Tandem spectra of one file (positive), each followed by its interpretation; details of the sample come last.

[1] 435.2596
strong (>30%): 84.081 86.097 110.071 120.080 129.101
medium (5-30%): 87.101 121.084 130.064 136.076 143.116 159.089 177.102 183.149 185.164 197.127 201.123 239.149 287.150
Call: Ion formula probably C22H35N4O5+. This scan alone may not settle the call. Estimated probability 0.71. It comes off at 216 s.
Annotated peaks: 84.081 = C5H10N+; 86.097 = C5H12N+; 110.071 = C5H8N3+; 130.064 = C9H8N+; 136.076 = C8H10NO+; 177.102 = C10H13N2O+; 183.149 = C10H19N2O+; 185.164 = C10H21N2O+; 201.123 = C9H17N2O3+; 239.149 = C11H19N4O2+; 287.150 = C15H19N4O2+

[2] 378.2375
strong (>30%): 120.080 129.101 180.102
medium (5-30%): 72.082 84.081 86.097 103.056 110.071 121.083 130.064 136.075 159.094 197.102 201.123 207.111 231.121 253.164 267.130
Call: Likely formula C20H31N3O4 ([M+H]+, ion C20H32N3O4+). This scan alone may not settle the call. Estimated probability 0.84. It comes off at 216 s.
Annotated peaks: 72.082 = C4H10N+; 84.081 = C5H10N+; 86.097 = C5H12N+; 103.056 = C8H7+; 110.071 = C5H8N3+; 130.064 = C9H8N+; 136.075 = C8H10NO+; 159.094 = C10H11N2+; 180.102 = C10H14NO2+; 201.123 = C9H17N2O3+; 207.111 = C11H15N2O2+
Structure candidates for C20H31N3O4 [M+H]+, most likely first: Phe-Val-Ile, CCC(C)C(NC(=O)C(NC(=O)C(N)Cc1ccccc1)C(C)C)C(=O)O, p=4%; Phe-Leu-Val, CC(C)CC(NC(=O)C(N)Cc1ccccc1)C(=O)NC(C(=O)O)C(C)C, p=4%; Phe-Ile-Val, CCC(C)C(NC(=O)C(N)Cc1ccccc1)C(=O)NC(C(=O)O)C(C)C, p=3%; not listed, p=89%

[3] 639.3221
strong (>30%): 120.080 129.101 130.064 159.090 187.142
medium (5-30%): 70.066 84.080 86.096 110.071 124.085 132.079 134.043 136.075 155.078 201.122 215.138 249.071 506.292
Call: Ion formula probably C29H47N6O8S+. This scan alone may not settle the call. Estimated probability 0.60. It comes off at 218 s.
Annotated peaks: 70.066 = C4H8N+; 84.080 = C5H10N+; 86.096 = C5H12N+; 110.071 = C5H8N3+; 130.064 = C9H8N+; 132.079 = C9H10N+

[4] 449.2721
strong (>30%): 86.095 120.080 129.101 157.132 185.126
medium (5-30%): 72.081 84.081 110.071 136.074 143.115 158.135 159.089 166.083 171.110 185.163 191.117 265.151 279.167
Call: Likely formula C23H36N4O5 ([M+H]+, ion C23H37N4O5+). Class: Polypeptides. This scan alone may not settle the call. Estimated probability 0.82. It comes off at 219 s.
Annotated peaks: 72.081 = C4H10N+; 84.081 = C5H10N+; 86.095 = C5H12N+; 110.071 = C5H8N3+; 159.089 = C5H11N4O2+; 166.083 = C4H12N3O4+; 185.163 = C10H21N2O+; 191.117 = C11H15N2O+; 265.151 = C9H21N4O5+; 279.167 = C10H23N4O5+

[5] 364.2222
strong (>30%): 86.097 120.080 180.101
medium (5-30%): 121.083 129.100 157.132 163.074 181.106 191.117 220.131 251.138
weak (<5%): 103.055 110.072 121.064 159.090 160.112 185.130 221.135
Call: Ion formula probably C19H30N3O4+. This scan alone may not settle the call. Estimated probability 0.70. It comes off at 222 s.
Annotated peaks: 86.097 = C5H12N+; 157.132 = C8H17N2O+; 180.101 = C10H14NO2+; 191.117 = C11H15N2O+; 251.138 = C13H19N2O3+
Structure candidates for C19H29N3O4 [M+H]+, most likely first: COC(=O)C(Cc1ccccc1)NC(=O)C(C)NC(=O)C(N)CC(C)C (in silico), p=9%; COC(=O)C(Cc1ccccc1)NC(=O)C(CC(C)C)NC(=O)C(C)N (in silico), p=3%; not listed, p=88%

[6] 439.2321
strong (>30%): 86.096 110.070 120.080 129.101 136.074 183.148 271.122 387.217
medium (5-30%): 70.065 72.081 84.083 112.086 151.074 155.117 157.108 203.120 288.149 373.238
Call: Tentatively CCC(C)C(NC(=O)C(NC(=O)C(N)Cc1c[nH]c2ccccc12)C(C)C)C(=O)O or a related isomer (C22H32N4O4, [M+Na]+). This ion alone may not settle the call. Estimated probability 0.51. It comes off at 225 s.
Annotated peaks: 70.065 = C4H8N+; 72.081 = C4H10N+; 86.096 = C5H12N+; 151.074 = C7H12NaO2+; 157.108 = C6H13N4O+; 203.120 = C12H15N2O+

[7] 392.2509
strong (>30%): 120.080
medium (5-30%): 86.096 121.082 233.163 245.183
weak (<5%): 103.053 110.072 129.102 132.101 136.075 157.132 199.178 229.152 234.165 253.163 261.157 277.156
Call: Tentatively Phe-Leu-Ile, CCC(C)C(NC(=O)C(CC(C)C)NC(=O)C(N)Cc1ccccc1)C(=O)O or a related isomer (C21H33N3O4, [M+H]+). Class: Polypeptides. Estimated probability 0.53. It comes off at 229 s.
Annotated peaks: 86.096 = C5H12N+

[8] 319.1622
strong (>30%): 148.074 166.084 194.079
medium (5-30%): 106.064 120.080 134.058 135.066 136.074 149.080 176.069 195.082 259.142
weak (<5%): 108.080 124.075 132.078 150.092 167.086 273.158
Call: Likely formula C17H22N2O4 ([M+H]+, ion C17H23N2O4+). It comes off at 229 s.

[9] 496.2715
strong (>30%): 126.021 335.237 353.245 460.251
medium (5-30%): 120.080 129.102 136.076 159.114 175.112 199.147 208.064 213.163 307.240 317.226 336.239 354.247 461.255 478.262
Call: Likely formula C26H41NO6S ([M+H]+, ion C26H42NO6S+). Class: Steroids and steroid derivatives. Estimated probability 0.88. It comes off at 245 s.
Annotated peaks: 126.021 = C2H8NO3S+; 136.076 = C8H10NO+; 175.112 = C12H15O+; 199.147 = C15H19+; 208.064 = C7H14NO4S+; 213.163 = C16H21+; 307.240 = C23H31+; 317.226 = C24H29+; 335.237 = C24H31O+; 353.245 = C24H33O2+; 460.251 = C26H38NO4S+; 478.262 = C26H40NO5S+
Structure candidates for C26H41NO6S [M+H]+, most likely first: CC(CCC(=O)NCCS(=O)(=O)O)C1CCC2C3CCC4CC(=O)CCC4(C)C3=CC(O)C12C (in silico), p=10%; CC(CCC(=O)NCCS(=O)(=O)O)C1CCC2C3C(=O)C=C4CC(O)CCC4(C)C3CCC12C (in silico), p=4%; CC(CCC(=O)NCCS(=O)(=O)O)C1CCC2C3=C(C(=O)CC21C)C1(C)CCC(O)CC1CC3 (in silico), p=4%; not listed, p=82%

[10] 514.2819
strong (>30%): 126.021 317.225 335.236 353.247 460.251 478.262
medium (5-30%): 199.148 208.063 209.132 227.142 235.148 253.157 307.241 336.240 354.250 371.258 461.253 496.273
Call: Likely 7-oxo-taurodeoxycholate, CC(CCC(=O)NCCS(=O)(=O)O)C1CCC2C3C(=O)CC4CC(O)CCC4(C)C3CC(O)C12C (C26H43NO7S, [M+H]+). Class: Steroids and steroid derivatives. Estimated probability 0.70. It comes off at 246 s.
Annotated peaks: 126.021 = C2H8NO3S+; 199.148 = C15H19+; 209.132 = C16H17+; 227.142 = C16H19O+; 235.148 = C18H19+; 253.157 = C18H21O+; 307.241 = C23H31+; 317.225 = C24H29+; 335.236 = C24H31O+; 353.247 = C24H33O2+; 460.251 = C26H38NO4S+; 478.262 = C26H40NO5S+; 496.273 = C26H42NO6S+
Structure candidates for C26H43NO7S [M+H]+, most likely first: 7-oxo-taurodeoxycholate, CC(CCC(=O)NCCS(=O)(=O)O)C1CCC2C3C(=O)CC4CC(O)CCC4(C)C3CC(O)C12C, p=70%; not listed, p=30%

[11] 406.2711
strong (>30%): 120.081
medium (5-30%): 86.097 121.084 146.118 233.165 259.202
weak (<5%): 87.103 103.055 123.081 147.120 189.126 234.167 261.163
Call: Likely formula C22H35N3O4 ([M+H]+, ion C22H36N3O4+). Class: Polypeptides. This scan alone may not settle the call. Estimated probability 0.92. It comes off at 266 s.
Annotated peaks: 86.097 = C5H12N+; 146.118 = C7H16NO2+; 233.165 = C14H21N2O+; 259.202 = C13H27N2O3+

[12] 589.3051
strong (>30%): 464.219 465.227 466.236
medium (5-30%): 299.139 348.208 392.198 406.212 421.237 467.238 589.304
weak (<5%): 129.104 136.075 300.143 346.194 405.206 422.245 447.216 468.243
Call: Likely formula C33H40N4O6 ([M+H]+, ion C33H41N4O6+). Class: Tetrapyrroles and derivatives. Estimated probability 0.86. It comes off at 280 s.
Annotated peaks: 136.075 = C8H10NO+; 346.194 = C22H24N3O+; 348.208 = C22H26N3O+; 406.212 = C24H28N3O3+; 465.227 = C28H33O6+; 589.304 = C33H41N4O6+ (precursor)
Structure candidates for C33H40N4O6 [M+H]+, most likely first: CC=C1C(=CC2=NC(=Cc3[nH]c(CC4NC(=O)C(CC)=C4C)c(C)c3CCC(=O)O)C(CCC(=O)O)=C2C)NC(=O)C1C (in silico), p=13%; not listed, p=87%

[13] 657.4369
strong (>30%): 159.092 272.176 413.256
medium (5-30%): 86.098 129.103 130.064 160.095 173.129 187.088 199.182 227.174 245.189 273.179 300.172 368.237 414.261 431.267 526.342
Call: Likely formula C35H56N6O6 ([M+H]+, ion C35H57N6O6+). This scan alone may not settle the call. Estimated probability 0.80. It comes off at 282 s.
Annotated peaks: 86.098 = C5H12N+; 130.064 = C9H8N+; 159.092 = C10H11N2+; 173.129 = C8H17N2O2+; 187.088 = C11H11N2O+; 199.182 = C11H23N2O+; 227.174 = C12H23N2O2+; 272.176 = C16H22N3O+; 368.237 = C22H30N3O2+; 431.267 = C23H35N4O4+

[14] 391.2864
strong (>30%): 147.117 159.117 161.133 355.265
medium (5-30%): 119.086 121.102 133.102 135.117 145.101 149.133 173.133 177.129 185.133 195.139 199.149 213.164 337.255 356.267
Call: Ion formula probably C24H39O4+. This scan alone may not settle the call. Estimated probability 0.74. It comes off at 288 s.
Annotated peaks: 119.086 = C9H11+; 121.102 = C9H13+; 133.102 = C10H13+; 135.117 = C10H15+; 145.101 = C11H13+; 147.117 = C11H15+; 149.133 = C11H17+; 159.117 = C12H15+; 161.133 = C12H17+; 173.133 = C13H17+; 177.129 = C12H17O+; 185.133 = C14H17+; 195.139 = C12H19O2+; 199.149 = C15H19+; 213.164 = C16H21+; 337.255 = C24H33O+; 355.265 = C24H35O2+
Structure candidates for C24H38O4 [M+H]+, most likely first: CC(CCC(=O)O)C1CCC2C3CC(=O)C4CC(O)CCC4(C)C3CCC12C, p=10%; 3beta,7beta-Dihydroxychol-5-en-24-oic Acid, CC(CCC(=O)O)C1CCC2C3C(O)C=C4CC(O)CCC4(C)C3CCC12C, p=4%; not listed, p=86%

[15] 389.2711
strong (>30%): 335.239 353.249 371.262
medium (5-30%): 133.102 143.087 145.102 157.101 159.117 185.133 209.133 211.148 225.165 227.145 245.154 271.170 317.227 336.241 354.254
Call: Tentatively 7-Ketodeoxycholic acid, CC(CCC(=O)O)C1CCC2C3C(=O)CC4CC(O)CCC4(C)C3CC(O)C12C (C24H38O5, [M+H-H2O]+). Class: Steroids and steroid derivatives. Estimated probability 0.68. It comes off at 294 s.
Annotated peaks: 133.102 = C10H13+; 143.087 = C11H11+; 145.102 = C11H13+; 157.101 = C12H13+; 159.117 = C12H15+; 185.133 = C14H17+; 209.133 = C16H17+; 211.148 = C16H19+; 225.165 = C17H21+; 227.145 = C16H19O+; 245.154 = C16H21O2+; 271.170 = C18H23O2+; 317.227 = C24H29+; 335.239 = C24H31O+; 353.249 = C24H33O2+; 371.262 = C24H35O3+
Structure candidates, most likely first: 7-Ketodeoxycholic acid, CC(CCC(=O)O)C1CCC2C3C(=O)CC4CC(O)CCC4(C)C3CC(O)C12C as [M+H-H2O]+, p=68%; CC(CCC(=O)O)C1CCC2C3=CCC4CC(O)CCC4(C)C3=CC(O)C21C as [M+H]+, p=4%; not listed, p=28%

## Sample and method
Source: Mus musculus
Mass spectrometer: impact
This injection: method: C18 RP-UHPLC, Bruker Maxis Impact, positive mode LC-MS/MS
